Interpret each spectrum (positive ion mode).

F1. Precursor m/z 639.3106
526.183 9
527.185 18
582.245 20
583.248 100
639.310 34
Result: Losses from the precursor: C4H8 to 583.248. Ranked ion formulas (unconfirmed): C31H47N2O12+, score 0.16. Elutes at 8.1 min.

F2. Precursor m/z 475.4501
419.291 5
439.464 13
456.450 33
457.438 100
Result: Ion C32H59O2+, likely [M+H]+ of C32H58O2; structure open. Class: Fatty Acyls. A better scan would help confirm this. (p = 0.80). Elutes at 8.2 min.
Fragment ions: 457.438 = C32H57O+

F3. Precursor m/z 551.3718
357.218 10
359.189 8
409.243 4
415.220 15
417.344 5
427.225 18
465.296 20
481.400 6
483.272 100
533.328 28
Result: Best ion formula, uncertain: C35H51O5+. A better scan would help confirm this. Some main peaks are unassigned, so the spectrum may be mixed. Elutes at 8.2 min.

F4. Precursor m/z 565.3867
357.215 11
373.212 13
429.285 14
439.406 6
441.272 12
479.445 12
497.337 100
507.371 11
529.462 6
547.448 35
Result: Best ion formula, uncertain: C36H53O5+. A better scan would help confirm this. Some main peaks are unassigned, so the spectrum may be mixed. Elutes at 8.2 min.

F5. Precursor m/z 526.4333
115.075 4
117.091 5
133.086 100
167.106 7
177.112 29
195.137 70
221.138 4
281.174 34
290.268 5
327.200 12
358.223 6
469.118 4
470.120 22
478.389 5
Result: Small ions: 167.106 C10H15O2+, 133.086 C6H13O3+, 117.091 C6H13O2+. Commonly read as 133.086 (polyethylene glycol unit), though other structures fit. Elutes at 8.2 min.

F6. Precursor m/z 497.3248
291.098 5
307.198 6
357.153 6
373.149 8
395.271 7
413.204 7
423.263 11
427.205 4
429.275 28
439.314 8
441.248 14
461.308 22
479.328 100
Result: Ion formula C31H45O5+; adduct and structure open. A better scan would help confirm this. Some main peaks are unassigned, so the spectrum may be mixed. Elutes at 8.3 min.

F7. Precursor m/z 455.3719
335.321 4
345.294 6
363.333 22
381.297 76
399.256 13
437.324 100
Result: Best ion formula, uncertain: C27H51O5+. A better scan would help confirm this. Some main peaks are unassigned, so the spectrum may be mixed. Elutes at 8.3 min.

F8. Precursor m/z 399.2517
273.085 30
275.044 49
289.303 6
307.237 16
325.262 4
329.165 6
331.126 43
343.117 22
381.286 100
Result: Ion formula C25H35O4+; adduct and structure open. A better scan would help confirm this. Some main peaks are unassigned, so the spectrum may be mixed. Elutes at 8.3 min.

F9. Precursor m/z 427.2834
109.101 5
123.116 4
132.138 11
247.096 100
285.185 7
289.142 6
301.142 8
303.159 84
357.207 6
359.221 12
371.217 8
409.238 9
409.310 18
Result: Best ion formula, uncertain: C27H39O4+. (p = 0.50). Elutes at 8.3 min.
Fragment ions: 359.221 = C22H31O4+ | 303.159 = C18H23O4+ | 301.142 = C18H21O4+ | 289.142 = C17H21O4+ | 285.185 = C19H25O2+ | 247.096 = C14H15O4+ | 123.116 = C9H15+ | 109.101 = C8H13+

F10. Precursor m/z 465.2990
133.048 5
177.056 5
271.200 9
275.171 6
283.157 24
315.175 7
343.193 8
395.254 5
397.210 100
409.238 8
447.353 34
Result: Best ion formula, uncertain: C30H41O4+. A better scan would help confirm this. Some main peaks are unassigned, so the spectrum may be mixed. Elutes at 8.3 min.

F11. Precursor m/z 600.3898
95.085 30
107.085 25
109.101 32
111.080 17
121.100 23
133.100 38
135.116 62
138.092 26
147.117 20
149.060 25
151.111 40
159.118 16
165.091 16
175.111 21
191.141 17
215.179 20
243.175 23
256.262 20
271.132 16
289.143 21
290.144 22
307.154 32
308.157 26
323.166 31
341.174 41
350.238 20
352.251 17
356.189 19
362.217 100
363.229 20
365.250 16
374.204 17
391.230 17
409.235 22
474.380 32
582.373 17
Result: Small ions: 151.111 C10H15O+, 147.117 C11H15+, 138.092 C8H12NO+, 135.116 C10H15+, 133.100 C10H13+, 121.100 C9H13+, 111.080 C7H11O+, 109.101 C8H13+, 107.085 C8H11+, 95.085 C7H11+. Elutes at 8.3 min.

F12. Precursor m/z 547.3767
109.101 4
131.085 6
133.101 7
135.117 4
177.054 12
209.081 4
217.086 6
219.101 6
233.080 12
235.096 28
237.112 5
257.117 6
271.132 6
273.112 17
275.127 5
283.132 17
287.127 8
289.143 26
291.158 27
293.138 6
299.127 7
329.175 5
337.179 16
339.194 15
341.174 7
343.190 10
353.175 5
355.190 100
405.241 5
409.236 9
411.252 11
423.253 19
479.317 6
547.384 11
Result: Best ion formula, uncertain: C36H51O4+. This ion alone may not settle the call. (p = 0.85). Elutes at 8.4 min.
Fragment ions: 423.253 = C27H35O4+ | 411.252 = C26H35O4+ | 409.236 = C26H33O4+ | 405.241 = C27H33O3+ | 355.190 = C22H27O4+ | 343.190 = C21H27O4+ | 341.174 = C21H25O4+ | 339.194 = C22H27O3+ | 337.179 = C22H25O3+ | 329.175 = C20H25O4+ | 299.127 = C18H19O4+ | 291.158 = C17H23O4+ | 289.143 = C17H21O4+ | 287.127 = C17H19O4+ | 283.132 = C18H19O3+ | 275.127 = C16H19O4+ | 273.112 = C16H17O4+ | 271.132 = C17H19O3+ | 257.117 = C16H17O3+ | 237.112 = C13H17O4+ | 235.096 = C13H15O4+ | 233.080 = C13H13O4+ | 219.101 = C13H15O3+ | 217.086 = C13H13O3+ | 209.081 = C11H13O4+ | 177.054 = C10H9O3+ | 135.117 = C10H15+ | 133.101 = C10H13+ | 131.085 = C10H11+ | 109.101 = C8H13+

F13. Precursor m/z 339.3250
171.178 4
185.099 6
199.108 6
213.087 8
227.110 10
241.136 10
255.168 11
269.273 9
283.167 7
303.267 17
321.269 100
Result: Ion formula C22H43O2+; adduct and structure open. A better scan would help confirm this. Some main peaks are unassigned, so the spectrum may be mixed. Elutes at 8.4 min.

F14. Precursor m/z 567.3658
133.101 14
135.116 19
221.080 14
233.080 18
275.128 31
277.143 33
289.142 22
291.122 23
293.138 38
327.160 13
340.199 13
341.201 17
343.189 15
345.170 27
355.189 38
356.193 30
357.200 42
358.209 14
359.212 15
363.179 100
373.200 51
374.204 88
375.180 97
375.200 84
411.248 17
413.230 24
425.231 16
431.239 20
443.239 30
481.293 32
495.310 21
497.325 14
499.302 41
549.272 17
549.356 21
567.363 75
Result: Losses from the precursor: H2O to 549.356. Small ions: 135.116 C10H15+, 133.101 C10H13+. Elutes at 8.4 min.

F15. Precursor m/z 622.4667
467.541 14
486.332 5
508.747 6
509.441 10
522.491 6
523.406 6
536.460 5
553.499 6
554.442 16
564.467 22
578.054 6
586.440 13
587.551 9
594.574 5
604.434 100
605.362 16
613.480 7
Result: Best ion formula, uncertain: C36H64NO7+. (p = 0.55). Elutes at 8.5 min.
Fragment ions: 604.434 = C36H60O7+• | 554.442 = C32H60NO6+

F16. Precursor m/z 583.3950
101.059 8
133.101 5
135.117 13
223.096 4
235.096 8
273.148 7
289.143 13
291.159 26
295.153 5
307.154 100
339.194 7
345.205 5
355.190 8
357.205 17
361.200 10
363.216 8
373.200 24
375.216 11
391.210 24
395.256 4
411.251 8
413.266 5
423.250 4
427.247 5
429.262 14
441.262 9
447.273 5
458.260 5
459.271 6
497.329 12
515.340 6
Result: Small ions: 135.117 C10H15+, 133.101 C10H13+, 101.059 C5H9O2+. Elutes at 8.5 min.

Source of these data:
Source given for the study: soil microbial community
Instrument: LTQ Orbitrap Velos Pro
Study design: Arid grassland soil was dried at 45 C for 7 days to simulate summer drought, then wet to 19% water content. The soil lipidome was profiled over the first 180 min after wet-up, compared with the dry soil at 0 min.
Method: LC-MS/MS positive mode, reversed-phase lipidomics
Material: arid grassland soil
Treatment: dry soil, no rewetting
Time: 0 min after wet-up
Data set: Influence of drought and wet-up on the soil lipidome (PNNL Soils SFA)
Keywords: soil lipidomics, drought, wet-up
